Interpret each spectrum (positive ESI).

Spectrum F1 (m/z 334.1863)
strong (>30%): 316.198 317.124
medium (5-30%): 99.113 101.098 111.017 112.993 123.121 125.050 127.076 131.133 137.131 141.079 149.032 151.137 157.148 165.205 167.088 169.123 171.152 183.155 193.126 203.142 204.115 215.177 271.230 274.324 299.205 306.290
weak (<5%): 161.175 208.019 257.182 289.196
Best ion formula, uncertain: C15H28NO7+. This scan alone may not settle the call. RT 623 s.

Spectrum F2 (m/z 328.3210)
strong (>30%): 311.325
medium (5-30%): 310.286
Best ion formula, uncertain: C20H42NO2+. Some main peaks are unassigned, so the spectrum may be mixed. RT 669 s.

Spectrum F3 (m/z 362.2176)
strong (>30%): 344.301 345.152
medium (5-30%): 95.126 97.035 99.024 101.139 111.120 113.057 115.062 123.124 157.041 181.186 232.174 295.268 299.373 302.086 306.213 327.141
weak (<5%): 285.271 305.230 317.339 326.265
Composition C17H32NO7+; not identified further. This scan alone may not settle the call. RT 646 s.

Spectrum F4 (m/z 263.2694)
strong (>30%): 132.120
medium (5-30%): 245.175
Best ion formula, uncertain: C14H35N2O2+. This scan alone may not settle the call. Some main peaks are unassigned, so the spectrum may be mixed. RT 663 s.

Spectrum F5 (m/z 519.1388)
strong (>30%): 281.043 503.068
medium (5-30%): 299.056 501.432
Reads as siloxane background ion. This scan alone may not settle the call. RT 678 s.

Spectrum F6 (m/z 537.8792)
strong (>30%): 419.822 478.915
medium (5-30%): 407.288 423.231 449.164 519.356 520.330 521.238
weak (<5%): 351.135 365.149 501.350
Reads as inorganic or metal-containing ion. This scan alone may not settle the call. RT 627 s.

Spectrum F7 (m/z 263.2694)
strong (>30%): 132.138 [C7H18NO+]
medium (5-30%): 104.992 245.153
weak (<5%): 245.227
Best ion formula, uncertain: C14H35N2O2+. RT 640 s.

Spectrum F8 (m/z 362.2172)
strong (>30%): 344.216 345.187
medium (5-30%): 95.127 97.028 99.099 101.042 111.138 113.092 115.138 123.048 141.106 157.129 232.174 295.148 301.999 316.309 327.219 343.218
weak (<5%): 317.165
Composition C17H32NO7+; not identified further. This scan alone may not settle the call. RT 681 s.

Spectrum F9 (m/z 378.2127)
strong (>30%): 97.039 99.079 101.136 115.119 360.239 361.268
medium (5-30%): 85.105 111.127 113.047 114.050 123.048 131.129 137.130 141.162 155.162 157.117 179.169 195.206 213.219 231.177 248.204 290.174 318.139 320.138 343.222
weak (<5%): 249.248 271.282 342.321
Small ions: 131.129 C5H15N4+, 97.039 C4H5N2O+. RT 665 s.

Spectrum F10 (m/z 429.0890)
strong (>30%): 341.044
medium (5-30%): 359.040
Reads as siloxane background ion. This scan alone may not settle the call. RT 624 s.

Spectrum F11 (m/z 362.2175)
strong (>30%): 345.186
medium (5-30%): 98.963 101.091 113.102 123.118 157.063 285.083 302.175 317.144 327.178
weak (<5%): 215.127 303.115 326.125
Composition C17H32NO7+; not identified further. This scan alone may not settle the call. RT 622 s.

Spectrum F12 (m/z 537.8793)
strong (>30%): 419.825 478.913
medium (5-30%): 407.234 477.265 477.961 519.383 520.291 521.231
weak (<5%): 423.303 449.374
Reads as inorganic or metal-containing ion. This scan alone may not settle the call. RT 649 s.

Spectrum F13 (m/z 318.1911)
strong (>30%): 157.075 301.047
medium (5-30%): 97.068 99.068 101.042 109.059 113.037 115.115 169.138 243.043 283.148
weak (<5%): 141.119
Composition C15H28NO6+; not identified further. This scan alone may not settle the call. Some main peaks are unassigned, so the spectrum may be mixed. RT 636 s.

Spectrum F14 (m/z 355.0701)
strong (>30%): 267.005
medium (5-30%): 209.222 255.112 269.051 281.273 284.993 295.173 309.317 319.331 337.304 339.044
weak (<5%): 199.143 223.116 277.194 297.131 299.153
Reads as siloxane background ion. This scan alone may not settle the call. RT 679 s.

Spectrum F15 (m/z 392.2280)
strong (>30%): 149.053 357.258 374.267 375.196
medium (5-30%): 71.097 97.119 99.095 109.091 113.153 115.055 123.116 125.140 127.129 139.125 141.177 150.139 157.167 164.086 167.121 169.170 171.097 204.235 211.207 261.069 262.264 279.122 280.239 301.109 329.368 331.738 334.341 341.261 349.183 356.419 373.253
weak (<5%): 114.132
Best ion formula, uncertain: C18H34NO8+. This scan alone may not settle the call. RT 630 s.

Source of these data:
Species: Homo sapiens
Mass spectrometer: LTQ Velos ETD
Study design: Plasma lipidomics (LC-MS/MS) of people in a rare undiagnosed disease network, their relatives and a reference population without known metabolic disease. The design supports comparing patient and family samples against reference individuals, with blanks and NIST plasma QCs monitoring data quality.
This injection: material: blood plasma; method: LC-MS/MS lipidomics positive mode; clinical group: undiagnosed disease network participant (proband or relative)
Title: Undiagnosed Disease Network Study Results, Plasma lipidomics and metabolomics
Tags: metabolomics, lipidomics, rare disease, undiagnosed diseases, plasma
